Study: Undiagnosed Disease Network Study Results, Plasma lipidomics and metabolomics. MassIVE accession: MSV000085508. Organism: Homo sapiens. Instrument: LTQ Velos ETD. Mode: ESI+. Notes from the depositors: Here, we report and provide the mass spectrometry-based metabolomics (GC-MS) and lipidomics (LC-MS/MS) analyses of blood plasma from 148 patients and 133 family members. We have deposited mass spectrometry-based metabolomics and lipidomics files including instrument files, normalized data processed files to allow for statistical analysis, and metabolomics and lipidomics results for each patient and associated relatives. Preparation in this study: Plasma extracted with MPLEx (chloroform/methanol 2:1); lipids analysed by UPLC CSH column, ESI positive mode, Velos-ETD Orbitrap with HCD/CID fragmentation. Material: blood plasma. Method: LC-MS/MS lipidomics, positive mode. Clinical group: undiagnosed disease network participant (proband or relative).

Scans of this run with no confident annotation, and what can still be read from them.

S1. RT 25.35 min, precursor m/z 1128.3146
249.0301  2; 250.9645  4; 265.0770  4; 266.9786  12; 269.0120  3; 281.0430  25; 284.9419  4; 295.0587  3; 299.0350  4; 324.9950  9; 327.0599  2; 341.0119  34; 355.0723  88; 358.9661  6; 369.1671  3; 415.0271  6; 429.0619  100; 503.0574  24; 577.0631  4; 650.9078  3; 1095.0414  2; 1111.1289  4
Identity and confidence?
Likely siloxane background ion. A better scan would help confirm this.

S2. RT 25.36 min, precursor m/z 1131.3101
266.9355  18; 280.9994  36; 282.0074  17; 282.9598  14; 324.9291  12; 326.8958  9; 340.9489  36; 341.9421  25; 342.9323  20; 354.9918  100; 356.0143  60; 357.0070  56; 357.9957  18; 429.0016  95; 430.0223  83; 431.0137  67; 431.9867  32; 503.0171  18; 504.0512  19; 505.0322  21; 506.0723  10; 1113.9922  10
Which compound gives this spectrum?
Likely siloxane background ion. A better scan would help confirm this.

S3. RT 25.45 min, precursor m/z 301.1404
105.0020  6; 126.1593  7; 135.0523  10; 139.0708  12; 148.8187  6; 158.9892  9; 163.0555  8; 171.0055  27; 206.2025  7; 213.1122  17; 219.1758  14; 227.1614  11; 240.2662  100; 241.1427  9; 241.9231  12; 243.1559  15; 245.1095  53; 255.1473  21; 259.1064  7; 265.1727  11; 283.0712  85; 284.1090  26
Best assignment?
Best ion formula, uncertain: C16H22NaO4+. A better scan would help confirm this.

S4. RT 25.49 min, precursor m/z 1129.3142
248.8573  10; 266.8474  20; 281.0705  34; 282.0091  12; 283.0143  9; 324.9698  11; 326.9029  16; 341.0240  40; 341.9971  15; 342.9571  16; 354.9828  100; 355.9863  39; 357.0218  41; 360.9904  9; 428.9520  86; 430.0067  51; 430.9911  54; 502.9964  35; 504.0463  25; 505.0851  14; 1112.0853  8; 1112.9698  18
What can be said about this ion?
Likely siloxane background ion. A better scan would help confirm this.

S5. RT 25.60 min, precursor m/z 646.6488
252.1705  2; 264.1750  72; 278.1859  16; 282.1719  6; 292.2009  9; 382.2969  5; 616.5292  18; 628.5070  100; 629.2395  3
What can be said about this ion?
The ion is C43H84NO2+. A better scan would help confirm this. Some main peaks are unassigned, so the spectrum may be mixed.

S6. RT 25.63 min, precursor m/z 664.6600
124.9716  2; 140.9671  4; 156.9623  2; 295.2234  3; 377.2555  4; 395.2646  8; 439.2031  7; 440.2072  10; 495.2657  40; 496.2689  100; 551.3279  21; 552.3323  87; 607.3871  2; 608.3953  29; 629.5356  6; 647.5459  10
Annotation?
Best ion formula, uncertain: C43H86NO3+. Some main peaks are unassigned, so the spectrum may be mixed.

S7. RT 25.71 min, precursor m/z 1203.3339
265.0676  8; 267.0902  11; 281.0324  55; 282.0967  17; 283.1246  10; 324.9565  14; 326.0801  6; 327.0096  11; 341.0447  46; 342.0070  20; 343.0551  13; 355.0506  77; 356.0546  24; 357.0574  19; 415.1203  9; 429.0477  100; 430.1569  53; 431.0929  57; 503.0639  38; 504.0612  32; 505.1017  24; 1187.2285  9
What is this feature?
Likely siloxane background ion. A better scan would help confirm this.

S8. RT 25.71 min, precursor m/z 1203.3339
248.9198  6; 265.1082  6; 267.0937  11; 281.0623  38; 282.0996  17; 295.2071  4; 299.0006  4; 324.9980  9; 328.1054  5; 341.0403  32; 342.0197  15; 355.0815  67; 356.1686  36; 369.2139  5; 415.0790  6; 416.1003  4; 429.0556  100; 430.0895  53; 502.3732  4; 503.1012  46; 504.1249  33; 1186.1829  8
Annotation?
Likely siloxane background ion. A better scan would help confirm this.

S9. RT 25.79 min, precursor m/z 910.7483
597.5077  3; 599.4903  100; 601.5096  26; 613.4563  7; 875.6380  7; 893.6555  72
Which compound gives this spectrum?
Best ion formula, uncertain: C57H100NO7+. A better scan would help confirm this.

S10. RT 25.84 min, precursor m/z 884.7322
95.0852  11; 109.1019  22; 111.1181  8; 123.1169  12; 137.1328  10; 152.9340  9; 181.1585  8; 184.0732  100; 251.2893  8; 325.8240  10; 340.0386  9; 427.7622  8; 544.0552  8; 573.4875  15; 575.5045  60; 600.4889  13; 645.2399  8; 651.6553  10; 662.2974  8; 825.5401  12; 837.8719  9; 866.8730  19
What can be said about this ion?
Small ions: 137.1328 C10H17+, 123.1169 C9H15+, 95.0852 C7H11+.

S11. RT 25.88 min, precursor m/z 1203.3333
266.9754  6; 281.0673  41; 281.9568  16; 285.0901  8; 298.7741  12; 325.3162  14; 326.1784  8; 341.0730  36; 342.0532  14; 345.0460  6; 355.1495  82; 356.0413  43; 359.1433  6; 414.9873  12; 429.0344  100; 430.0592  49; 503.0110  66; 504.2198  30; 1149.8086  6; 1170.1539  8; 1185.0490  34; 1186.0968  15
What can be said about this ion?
Likely siloxane background ion. A better scan would help confirm this.

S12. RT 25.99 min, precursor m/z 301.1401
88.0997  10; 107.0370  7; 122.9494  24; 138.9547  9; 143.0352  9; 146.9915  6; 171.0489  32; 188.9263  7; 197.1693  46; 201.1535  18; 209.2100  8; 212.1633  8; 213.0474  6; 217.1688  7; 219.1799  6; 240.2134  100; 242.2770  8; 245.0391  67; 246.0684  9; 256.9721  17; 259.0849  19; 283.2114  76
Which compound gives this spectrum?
Best ion formula, uncertain: C16H22NaO4+. A better scan would help confirm this.

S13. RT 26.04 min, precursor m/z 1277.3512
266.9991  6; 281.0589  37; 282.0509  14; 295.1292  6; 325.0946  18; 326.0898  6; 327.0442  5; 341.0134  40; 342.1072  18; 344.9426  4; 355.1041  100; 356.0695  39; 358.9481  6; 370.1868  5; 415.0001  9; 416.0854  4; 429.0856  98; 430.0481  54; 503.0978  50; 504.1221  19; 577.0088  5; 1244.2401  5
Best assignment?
Likely siloxane background ion. A better scan would help confirm this.

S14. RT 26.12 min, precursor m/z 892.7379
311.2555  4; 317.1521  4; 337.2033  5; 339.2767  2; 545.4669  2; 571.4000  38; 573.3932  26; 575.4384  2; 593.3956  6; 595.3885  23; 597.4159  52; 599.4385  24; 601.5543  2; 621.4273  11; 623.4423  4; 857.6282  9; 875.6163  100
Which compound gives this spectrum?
Best ion formula, uncertain: C57H98NO6+.

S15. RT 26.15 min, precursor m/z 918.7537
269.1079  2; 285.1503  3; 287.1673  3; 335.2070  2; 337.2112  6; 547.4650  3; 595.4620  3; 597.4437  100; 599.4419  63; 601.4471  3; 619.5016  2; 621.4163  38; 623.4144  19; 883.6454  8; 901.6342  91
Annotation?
The ion is C59H100NO6+. A better scan would help confirm this.

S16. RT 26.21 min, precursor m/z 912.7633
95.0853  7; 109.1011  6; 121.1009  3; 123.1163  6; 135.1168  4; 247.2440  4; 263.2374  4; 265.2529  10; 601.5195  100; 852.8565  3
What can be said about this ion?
Best ion formula, uncertain: C57H102NO7+.
Peak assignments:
  95.0853 = C7H11+
  109.1011 = C8H13+
  123.1163 = C9H15+
  135.1168 = C10H15+
  263.2374 = C18H31O+
  265.2529 = C18H33O+
  601.5195 = C39H69O4+

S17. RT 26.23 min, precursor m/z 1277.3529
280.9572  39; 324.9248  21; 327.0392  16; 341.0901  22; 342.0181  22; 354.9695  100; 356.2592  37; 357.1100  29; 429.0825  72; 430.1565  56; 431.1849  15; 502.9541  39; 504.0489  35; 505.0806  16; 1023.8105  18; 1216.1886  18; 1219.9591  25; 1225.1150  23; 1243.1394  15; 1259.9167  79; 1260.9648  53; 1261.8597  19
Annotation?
Likely siloxane background ion. A better scan would help confirm this.

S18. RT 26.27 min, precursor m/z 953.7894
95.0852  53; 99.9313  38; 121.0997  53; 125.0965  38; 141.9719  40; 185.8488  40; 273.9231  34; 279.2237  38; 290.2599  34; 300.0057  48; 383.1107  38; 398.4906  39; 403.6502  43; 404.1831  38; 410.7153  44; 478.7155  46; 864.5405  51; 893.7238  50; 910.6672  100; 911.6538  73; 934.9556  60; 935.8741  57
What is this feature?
Best ion formula, uncertain: C59H105N2O7+. This ion alone may not settle the call.

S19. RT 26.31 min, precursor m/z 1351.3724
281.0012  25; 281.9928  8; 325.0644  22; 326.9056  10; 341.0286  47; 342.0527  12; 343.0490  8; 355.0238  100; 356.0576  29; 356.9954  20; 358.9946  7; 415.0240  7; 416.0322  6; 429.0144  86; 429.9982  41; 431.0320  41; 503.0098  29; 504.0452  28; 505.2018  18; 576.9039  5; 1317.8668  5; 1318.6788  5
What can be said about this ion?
Likely siloxane background ion. A better scan would help confirm this.

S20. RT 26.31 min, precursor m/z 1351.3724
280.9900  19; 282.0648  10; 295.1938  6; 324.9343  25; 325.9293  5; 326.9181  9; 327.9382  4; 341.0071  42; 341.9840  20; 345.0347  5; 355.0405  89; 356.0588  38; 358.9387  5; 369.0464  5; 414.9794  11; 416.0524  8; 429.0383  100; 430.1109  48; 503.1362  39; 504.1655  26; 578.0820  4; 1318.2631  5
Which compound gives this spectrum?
Likely siloxane background ion. A better scan would help confirm this.

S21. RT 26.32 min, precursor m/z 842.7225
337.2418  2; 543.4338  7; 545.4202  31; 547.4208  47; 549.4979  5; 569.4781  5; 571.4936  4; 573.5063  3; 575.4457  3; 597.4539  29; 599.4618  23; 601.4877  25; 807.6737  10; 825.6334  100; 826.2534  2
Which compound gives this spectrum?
Best ion formula, uncertain: C53H96NO6+.

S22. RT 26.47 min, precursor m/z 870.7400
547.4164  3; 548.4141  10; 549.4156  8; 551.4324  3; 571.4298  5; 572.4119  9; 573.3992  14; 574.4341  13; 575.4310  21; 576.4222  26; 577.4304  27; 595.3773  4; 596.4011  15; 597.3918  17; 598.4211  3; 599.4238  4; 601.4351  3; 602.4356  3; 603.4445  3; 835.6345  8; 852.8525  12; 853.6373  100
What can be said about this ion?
Best ion formula, uncertain: C55H98NO6+. The selected precursor is its M+2 isotope peak.
